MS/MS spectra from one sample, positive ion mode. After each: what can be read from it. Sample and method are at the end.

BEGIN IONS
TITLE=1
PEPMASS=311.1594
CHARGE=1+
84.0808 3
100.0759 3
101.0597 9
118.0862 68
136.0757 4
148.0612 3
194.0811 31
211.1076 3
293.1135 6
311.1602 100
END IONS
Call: Low-mass fragments fit 136.0757 C8H10NO+, 118.0862 C5H12NO2+, 101.0597 C5H9O2+. Ranked ion formulas (unconfirmed): C15H23N2O5+ 0.78. The first would be C15H22N2O5 as [M+H]+. Elutes at 6.8 min.

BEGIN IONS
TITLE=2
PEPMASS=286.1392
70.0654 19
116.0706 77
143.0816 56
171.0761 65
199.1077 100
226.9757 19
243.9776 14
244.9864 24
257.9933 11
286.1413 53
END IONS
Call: C12H20N3O5+; most likely C12H19N3O5 as [M+H]+. No structure assigned. Elutes at 6.1 min.
Structure candidates, most likely first: CC=C(NC(=O)C(N)CO)C(=O)N1CCCC1C(=O)O as [M+H]+ (in silico) 6%; Ser-Thr-Pro, CC(O)C(NC(=O)C(N)CO)C(=O)N1CCCC1C(=O)O as [M+H-H2O]+ 6%; other 88%

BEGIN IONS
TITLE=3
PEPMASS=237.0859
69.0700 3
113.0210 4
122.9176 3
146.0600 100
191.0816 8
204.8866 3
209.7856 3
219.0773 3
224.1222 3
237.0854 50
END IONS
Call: Ranked ion formulas (unconfirmed): C11H13N2O4+ 0.78. The first would be C11H12N2O4 as [M+H]+. Elutes at 6.2 min.

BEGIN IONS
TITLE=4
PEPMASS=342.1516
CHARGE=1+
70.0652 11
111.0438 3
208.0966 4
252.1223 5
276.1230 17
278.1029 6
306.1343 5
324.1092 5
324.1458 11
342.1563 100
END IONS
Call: Low-mass fragments fit 111.0438 C6H7O2+, 70.0652 C4H8N+. Often a marker: 70.0652 (proline immonium); isomers are possible. Elutes at 6.8 min.

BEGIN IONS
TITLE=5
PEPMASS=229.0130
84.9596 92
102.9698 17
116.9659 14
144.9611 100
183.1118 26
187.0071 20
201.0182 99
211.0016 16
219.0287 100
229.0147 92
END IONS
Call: Neutral losses: H2O to 211.0016, CO to 201.0182. Elutes at 6.1 min.

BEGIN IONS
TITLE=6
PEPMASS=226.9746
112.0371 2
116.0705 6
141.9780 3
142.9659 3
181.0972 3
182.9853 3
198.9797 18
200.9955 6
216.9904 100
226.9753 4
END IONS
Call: Neutral losses: CO to 198.9797. Elutes at 6.1 min.

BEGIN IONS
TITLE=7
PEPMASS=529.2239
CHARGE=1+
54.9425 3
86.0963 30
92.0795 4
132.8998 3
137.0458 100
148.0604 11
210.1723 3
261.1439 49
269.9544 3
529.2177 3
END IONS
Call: Low-mass fragments fit 148.0604 C5H10NO4+, 137.0458 C5H5N4O+, 86.0963 C5H12N+. Often a marker: 86.0963 (leucine or isoleucine immonium); isomers are possible. Elutes at 6.8 min.

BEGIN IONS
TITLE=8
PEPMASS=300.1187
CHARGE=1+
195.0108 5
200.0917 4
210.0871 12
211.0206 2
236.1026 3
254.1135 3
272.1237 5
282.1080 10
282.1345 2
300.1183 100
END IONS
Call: Neutral losses: H2O to 282.1080, CO to 272.1237, CH2O2 to 254.1135, CH2O2 + H2O to 236.1026. C12H18N3O6+; most likely C12H17N3O6 as [M+H]+. No structure assigned. Elutes at 6.8 min.

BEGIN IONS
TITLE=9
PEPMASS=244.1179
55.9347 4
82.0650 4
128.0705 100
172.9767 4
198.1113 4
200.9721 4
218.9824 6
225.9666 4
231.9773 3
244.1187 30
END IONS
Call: Ion formula probably C11H18NO5+. Likely class: Carboxylic acids and derivatives. Elutes at 6.2 min.

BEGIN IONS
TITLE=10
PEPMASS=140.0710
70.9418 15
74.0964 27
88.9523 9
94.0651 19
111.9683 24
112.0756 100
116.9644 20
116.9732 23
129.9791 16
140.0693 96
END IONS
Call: Neutral losses: CO to 112.0756, CH2O2 to 94.0651. Ion formula C7H10NO2+; adduct and structure open. Elutes at 6.7 min.

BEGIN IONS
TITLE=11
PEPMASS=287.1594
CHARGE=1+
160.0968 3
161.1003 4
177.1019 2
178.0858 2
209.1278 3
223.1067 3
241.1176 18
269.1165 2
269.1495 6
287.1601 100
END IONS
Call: Neutral losses: H2O to 269.1495, C2H6O to 241.1176. Ion formula probably C13H23N2O5+. Elutes at 6.8 min.
Structure candidates for C13H22N2O5 [M+H]+, most likely first: CCOC(=O)N1CCC(NC(=O)CCCC(=O)O)CC1 14%; other 86%

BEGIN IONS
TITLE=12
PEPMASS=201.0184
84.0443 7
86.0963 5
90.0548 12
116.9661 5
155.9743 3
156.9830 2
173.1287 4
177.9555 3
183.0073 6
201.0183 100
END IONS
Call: Neutral losses: H2O to 183.0073. Low-mass fragments fit 84.0443 C4H6NO+. Often a marker: 84.0443 (glutamate or glutamine fragment); isomers are possible. Elutes at 6.1 min.

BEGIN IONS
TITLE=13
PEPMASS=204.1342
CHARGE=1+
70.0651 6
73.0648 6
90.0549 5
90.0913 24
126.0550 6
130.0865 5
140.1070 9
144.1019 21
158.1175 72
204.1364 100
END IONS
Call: Low-mass fragments fit 158.1175 C8H16NO2+, 144.1019 C7H14NO2+, 90.0913 C4H12NO+. Ranked ion formulas (unconfirmed): C8H18N3O3+ 0.71. Elutes at 6.7 min.

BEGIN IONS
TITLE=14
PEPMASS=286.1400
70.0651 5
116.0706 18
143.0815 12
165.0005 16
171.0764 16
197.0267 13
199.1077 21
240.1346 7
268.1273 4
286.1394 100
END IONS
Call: Neutral losses: CH2O2 to 240.1346. C12H20N3O5+; most likely C12H19N3O5 as [M+H]+. No structure assigned. Likely class: Carboxylic acids and derivatives. Elutes at 6.8 min.

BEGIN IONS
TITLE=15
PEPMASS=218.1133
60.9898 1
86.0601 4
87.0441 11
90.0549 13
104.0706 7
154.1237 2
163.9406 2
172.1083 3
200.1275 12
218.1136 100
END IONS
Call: Neutral losses: CH2O2 to 172.1083. C8H16N3O4+; most likely C8H15N3O4 as [M+H]+. No structure assigned. Likely class: Carboxylic acids and derivatives. Elutes at 6.6 min.

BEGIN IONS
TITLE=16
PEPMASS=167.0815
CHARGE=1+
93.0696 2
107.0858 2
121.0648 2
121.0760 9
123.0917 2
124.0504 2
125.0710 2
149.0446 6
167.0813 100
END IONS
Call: Neutral losses: C2H2O to 125.0710, CO2 to 123.0917, CH2O2 to 121.0760. C8H11N2O2+; most likely C8H10N2O2 as [M+H]+. No structure assigned. Elutes at 5.8 min.

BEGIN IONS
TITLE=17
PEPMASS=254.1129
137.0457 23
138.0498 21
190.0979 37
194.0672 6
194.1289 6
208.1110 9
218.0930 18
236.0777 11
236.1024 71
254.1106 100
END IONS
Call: Neutral losses: H2O to 236.1024, 2 H2O to 218.0930, CH2O2 + H2O to 190.0979. Elutes at 6.8 min.

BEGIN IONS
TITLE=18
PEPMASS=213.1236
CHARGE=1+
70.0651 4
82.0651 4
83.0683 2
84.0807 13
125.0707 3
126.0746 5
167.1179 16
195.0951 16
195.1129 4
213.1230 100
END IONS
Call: Neutral losses: H2O to 195.1129, CH2O2 to 167.1179, C5H7NO3 to 84.0807. Ion formula probably C10H17N2O3+. Likely class: Carboxylic acids and derivatives. Elutes at 6.7 min.

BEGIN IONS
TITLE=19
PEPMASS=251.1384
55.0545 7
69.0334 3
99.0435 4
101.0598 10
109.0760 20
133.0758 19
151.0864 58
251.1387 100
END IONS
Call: Low-mass fragments fit 151.0864 C8H11N2O+, 133.0758 C8H9N2+, 109.0760 C6H9N2+. Ranked ion formulas (unconfirmed): C13H19N2O3+ 0.87. The first would be C13H18N2O3 as [M+H]+. Elutes at 5.6 min.

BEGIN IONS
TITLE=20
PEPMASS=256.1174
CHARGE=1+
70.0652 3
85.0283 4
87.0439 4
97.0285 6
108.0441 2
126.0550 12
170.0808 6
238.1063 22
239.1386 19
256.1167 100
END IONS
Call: Neutral losses: H2O to 238.1063. Ion formula C12H18NO5+; adduct and structure open. Elutes at 6.7 min.

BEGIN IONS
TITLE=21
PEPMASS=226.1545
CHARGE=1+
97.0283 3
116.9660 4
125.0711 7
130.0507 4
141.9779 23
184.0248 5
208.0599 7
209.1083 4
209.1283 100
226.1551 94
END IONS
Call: Neutral losses: NH3 to 209.1283. C11H20N3O2+; most likely C11H19N3O2 as [M+H]+. No structure assigned. Elutes at 6.7 min.

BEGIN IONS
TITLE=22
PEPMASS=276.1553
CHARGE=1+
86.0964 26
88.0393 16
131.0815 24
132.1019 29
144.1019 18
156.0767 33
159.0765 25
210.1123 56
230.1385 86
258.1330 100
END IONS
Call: Ion formula C11H22N3O5+; adduct and structure open. This scan alone may not settle the call. Elutes at 6.9 min.

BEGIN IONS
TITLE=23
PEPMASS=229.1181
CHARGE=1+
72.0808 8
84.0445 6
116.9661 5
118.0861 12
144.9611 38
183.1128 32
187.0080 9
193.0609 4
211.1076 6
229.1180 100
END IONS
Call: Neutral losses: H2O to 211.1076, CH2O2 to 183.1128. Ion formula C10H17N2O4+; adduct and structure open. Likely class: Carboxylic acids and derivatives. Elutes at 5.6 min.
Structure candidates, most likely first: H-glu-val-oh, CC(C)C(NC(=O)C(N)CCC(=O)O)C(=O)O as [M+H-H2O]+ 18%; Pyroglutamylvaline, CC(C)C(NC(=O)C1CCC(=O)N1)C(=O)O as [M+H]+ 15%; other 67%

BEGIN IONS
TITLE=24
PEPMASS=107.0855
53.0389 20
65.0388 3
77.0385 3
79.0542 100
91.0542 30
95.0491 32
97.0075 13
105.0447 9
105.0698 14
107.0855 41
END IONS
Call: Neutral losses: C2H4 to 79.0542. Ion formula probably C8H11+. Elutes at 6.2 min.

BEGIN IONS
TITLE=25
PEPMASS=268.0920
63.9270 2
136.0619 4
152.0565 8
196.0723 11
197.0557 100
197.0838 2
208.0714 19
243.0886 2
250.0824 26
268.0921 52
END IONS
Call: Neutral losses: H2O to 250.0824, C2H4O2 to 208.0714. Ion formula probably C11H14N3O5+. Elutes at 6.4 min.

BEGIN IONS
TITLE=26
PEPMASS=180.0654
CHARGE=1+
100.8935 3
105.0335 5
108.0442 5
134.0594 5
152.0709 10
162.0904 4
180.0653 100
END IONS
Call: Neutral losses: CO to 152.0709, CH2O2 to 134.0594, C2H5NO2 to 105.0335. Ion formula C9H10NO3+; adduct and structure open. This scan alone may not settle the call. Elutes at 6.3 min.

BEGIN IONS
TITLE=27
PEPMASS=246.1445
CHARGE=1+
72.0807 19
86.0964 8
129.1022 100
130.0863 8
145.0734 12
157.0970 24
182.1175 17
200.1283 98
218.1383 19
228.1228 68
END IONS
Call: C10H20N3O4+; most likely C10H19N3O4 as [M+H]+. No structure assigned. Elutes at 6.4 min.

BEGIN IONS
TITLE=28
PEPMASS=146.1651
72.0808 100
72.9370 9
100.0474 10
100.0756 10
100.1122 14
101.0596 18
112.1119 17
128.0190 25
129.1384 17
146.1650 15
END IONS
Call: Neutral losses: NH3 to 129.1384. [M+H]+ of C7H19N3; a weak lead is spermidine, NCCCCNCCCN or something close to it. Likely class: Organonitrogen compounds. Elutes at 5.7 min.
Structure candidates for C7H19N3 [M+H]+, most likely first: spermidine, NCCCCNCCCN 27%; other 73%

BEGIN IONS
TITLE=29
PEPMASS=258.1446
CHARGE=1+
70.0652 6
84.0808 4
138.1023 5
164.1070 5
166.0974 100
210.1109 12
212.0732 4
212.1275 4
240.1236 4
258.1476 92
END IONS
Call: Low-mass fragments fit 166.0974 C8H12N3O+, 164.1070 C10H14NO+, 70.0652 C4H8N+. Ranked ion formulas (unconfirmed): C11H20N3O4+ 0.86. The first would be C11H19N3O4 as [M+H]+. Elutes at 6.8 min.

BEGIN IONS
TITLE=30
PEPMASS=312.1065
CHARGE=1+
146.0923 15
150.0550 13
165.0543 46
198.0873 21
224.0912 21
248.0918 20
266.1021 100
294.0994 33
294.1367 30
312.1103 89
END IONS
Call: Neutral losses: CH2O2 to 266.1021, CH2O2 + H2O to 248.0918, C6H10O5 to 150.0550. [M+H]+ of C14H17NO7; a weak lead is O=C(O)CCC(NC(Cc1ccc(O)cc1)C(=O)O)C(=O)O or something close to it. Likely class: Carboxylic acids and derivatives. This scan alone may not settle the call. Elutes at 6.9 min.
Structure candidates for C14H17NO7 [M+H]+, most likely first: O=C(O)CCC(NC(Cc1ccc(O)cc1)C(=O)O)C(=O)O 13%; other 87%

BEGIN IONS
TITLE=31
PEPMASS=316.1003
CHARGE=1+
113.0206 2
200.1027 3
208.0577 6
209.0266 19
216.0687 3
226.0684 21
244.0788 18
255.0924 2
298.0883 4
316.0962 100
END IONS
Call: Neutral losses: C8H13NO5 to 113.0206. Ranked ion formulas (unconfirmed): C11H19NNaO8+ 0.77; C17H18NO3S+ 0.23. The first would be C11H19NO8 as [M+Na]+. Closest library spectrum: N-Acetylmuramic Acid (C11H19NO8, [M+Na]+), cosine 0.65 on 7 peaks; too weak to name it. Elutes at 6.7 min.

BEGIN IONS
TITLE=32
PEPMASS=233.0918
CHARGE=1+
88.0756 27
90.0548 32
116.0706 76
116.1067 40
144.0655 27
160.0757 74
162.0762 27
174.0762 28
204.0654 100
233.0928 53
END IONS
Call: Ion formula probably C12H13N2O3+. Elutes at 6.8 min.

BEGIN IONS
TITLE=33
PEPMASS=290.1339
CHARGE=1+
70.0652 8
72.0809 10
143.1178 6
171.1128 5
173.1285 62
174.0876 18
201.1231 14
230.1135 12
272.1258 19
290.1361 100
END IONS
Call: Neutral losses: C2H4O2 to 230.1135. Ion formula probably C11H20N3O6+. Elutes at 6.8 min.

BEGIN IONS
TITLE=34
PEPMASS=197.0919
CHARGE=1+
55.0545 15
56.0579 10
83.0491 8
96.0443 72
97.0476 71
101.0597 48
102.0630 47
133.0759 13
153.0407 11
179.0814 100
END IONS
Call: Neutral losses: H2O to 179.0814, CH2O2 + H2O to 133.0759. Low-mass fragments fit 101.0597 C5H9O2+, 96.0443 C5H6NO+, 55.0545 C4H7+. Elutes at 6.7 min.

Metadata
Species: Homo sapiens
This injection: material: stool; extract: wet; treatment: vegan diet; method: LC-MS/MS positive, data-dependent MS2 setting IE1
Dataset: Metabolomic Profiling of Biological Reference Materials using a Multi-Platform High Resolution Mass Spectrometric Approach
Tags: Metabolomics, Biofluid
MassIVE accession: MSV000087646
